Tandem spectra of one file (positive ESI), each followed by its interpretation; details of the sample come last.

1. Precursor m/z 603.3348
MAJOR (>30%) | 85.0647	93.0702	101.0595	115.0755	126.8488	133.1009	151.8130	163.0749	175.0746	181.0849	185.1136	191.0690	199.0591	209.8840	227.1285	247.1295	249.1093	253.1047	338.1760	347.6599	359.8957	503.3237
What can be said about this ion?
Ion formula C30H51O12+; adduct and structure open. This ion alone may not settle the call. Eluted at 509 s.

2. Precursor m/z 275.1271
MAJOR (>30%) | 215.1061 [C14H15O2+ loss of C2H4O2]	257.1534	257.1890	275.1270 [C16H19O4+ precursor]
MODERATE (5-30%) | 105.0331 [C7H5O+ loss of C9H14O3]	121.1009 [C9H13+ loss of C7H6O4]	133.1006 [C10H13+ loss of C6H6O4]	155.0697 [C8H11O3+ loss of C8H8O]	161.0956 [C11H13O+ loss of C5H6O3]	173.0957 [C12H13O+ loss of C4H6O3]	173.1319 [C13H17+ loss of C3H2O4]	201.0898 [C13H13O2+ loss of C3H6O2]	215.1421	215.1796	217.1576	229.1590	229.1942	233.1168 [C14H17O3+ loss of C2H2O]	233.1527	239.1780	243.1017 [C15H15O3+ loss of CH4O]	257.1165 [C16H17O3+ loss of H2O]
Best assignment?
Likely formula C16H18O4 ([M+H]+, ion C16H19O4+). Eluted at 503 s.

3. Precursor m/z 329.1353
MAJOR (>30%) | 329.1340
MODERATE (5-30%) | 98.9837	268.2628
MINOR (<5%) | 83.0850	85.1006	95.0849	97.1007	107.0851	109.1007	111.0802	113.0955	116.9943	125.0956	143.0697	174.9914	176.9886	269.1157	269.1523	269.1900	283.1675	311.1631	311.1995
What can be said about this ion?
Low-mass fragments fit 125.0956 C8H13O+, 111.0802 C7H11O+, 109.1007 C8H13+, 107.0851 C8H11+, 97.1007 C7H13+, 95.0849 C7H11+, 85.1006 C6H13+, 83.0850 C6H11+. No confident formula. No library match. Eluted at 503 s.

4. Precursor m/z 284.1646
MAJOR (>30%) | 172.0396 [C5H11NNaO2S+ loss of C8H16]	284.1662 [C13H27NNaO2S+ precursor]
MODERATE (5-30%) | 155.0547	252.1949
MINOR (<5%) | 94.0619	122.0570	123.0648	184.0880	190.0502	202.1001	239.2368	264.0559	268.0515
Best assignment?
Best ion formula, uncertain: C13H27NNaO2S+. Eluted at 505 s.

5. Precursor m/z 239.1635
MAJOR (>30%) | 221.1529 [C14H21O2+ loss of H2O]	239.1632 [C14H23O3+ precursor]
MODERATE (5-30%) | 81.0696 [C6H9+ loss of C8H14O3]	95.0852 [C7H11+ loss of C7H12O3]	121.1008 [C9H13+ loss of C5H10O3]	130.1585	137.0957 [C9H13O+ loss of C5H10O2]	147.1166 [C11H15+ loss of C3H8O3]	151.1114 [C10H15O+ loss of C4H8O2]	161.1321 [C12H17+ loss of C2H6O3]	175.1478 [C13H19+ loss of CH2O2 + H2O]	179.1064 [C11H15O2+ loss of C3H8O]	179.1429 [C12H19O+ loss of C2H4O2]	193.1584 [C13H21O+ loss of CH2O2]	197.1314	203.1424 [C14H19O+ loss of 2 H2O]	207.1005	207.1378 [C13H19O2+ loss of CH4O]	211.0754	211.1119	211.1685 [C13H23O2+ loss of CO]	221.1164
Best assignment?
Likely formula C14H22O3 ([M+H]+, ion C14H23O3+). Eluted at 495 s.

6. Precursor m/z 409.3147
MAJOR (>30%) | 59.0495 [C3H7O+]	117.0904 [C6H13O2+]
MODERATE (5-30%) | 59.0464	99.0436 [C5H7O2+]	99.0797 [C6H11O+]	101.0591 [C5H9O2+]	101.0954 [C6H13O+]	107.0845 [C8H11+]	109.1003 [C8H13+]	115.0745 [C6H11O2+]	137.0955 [C9H13O+]	175.1315 [C9H19O3+]	179.1048	209.0774	209.1154	223.0932	237.1087	291.1921	305.1709	349.1963	373.1967	377.1919
Which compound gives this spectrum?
Likely formula C21H44O7 ([M+H]+, ion C21H45O7+). Eluted at 512 s.
Ranked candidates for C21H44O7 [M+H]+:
  CC(O)COC(C)COC(C)COC(C)COC(C)COC(C)COC(C)C (in silico) 9%
  CC(C)OC(C)COC(C)COC(C)COC(C)COC(C)COC(C)CO 4%
  not listed 87%

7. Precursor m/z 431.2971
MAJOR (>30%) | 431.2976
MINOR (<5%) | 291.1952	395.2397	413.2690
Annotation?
Best ion formula, uncertain: C21H44NaO7+. This ion alone may not settle the call. Eluted at 518 s.

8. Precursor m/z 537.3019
MAJOR (>30%) | 519.2929 [C27H44NaO8+ loss of H2O]
MODERATE (5-30%) | 107.0847 [C8H11+]	139.0738	149.0576 [C7H10NaO2+]	177.0896 [C11H13O2+]	189.0883 [C10H14NaO2+]	193.0823 [C9H14NaO3+]	223.0932 [C10H16NaO4+]	237.1083 [C11H18NaO4+]	251.1244 [C12H20NaO4+]	263.1246 [C13H20NaO4+]	265.1022	275.1624 [C17H23O3+]	293.1347 [C14H22NaO5+]	309.1271	309.1683 [C17H25O5+]	321.1288 [C15H22NaO6+]	321.1992	335.1793	393.1856 [C19H30NaO7+ loss of C8H16O2]	447.2671	527.9894
What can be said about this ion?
Likely formula C27H46O9 ([M+Na]+, ion C27H46NaO9+). This scan alone may not settle the call. Eluted at 518 s.

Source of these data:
Source given for the study: environmental samples
MS platform: LTQ Orbitrap Elite
Preparation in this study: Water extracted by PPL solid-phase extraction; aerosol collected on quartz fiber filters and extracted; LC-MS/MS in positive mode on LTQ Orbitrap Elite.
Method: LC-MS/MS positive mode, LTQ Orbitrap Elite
Material: aerosol
Latitude and longitude as deposited: 32.63 N, 117.14 W
Setting: coastal air
Data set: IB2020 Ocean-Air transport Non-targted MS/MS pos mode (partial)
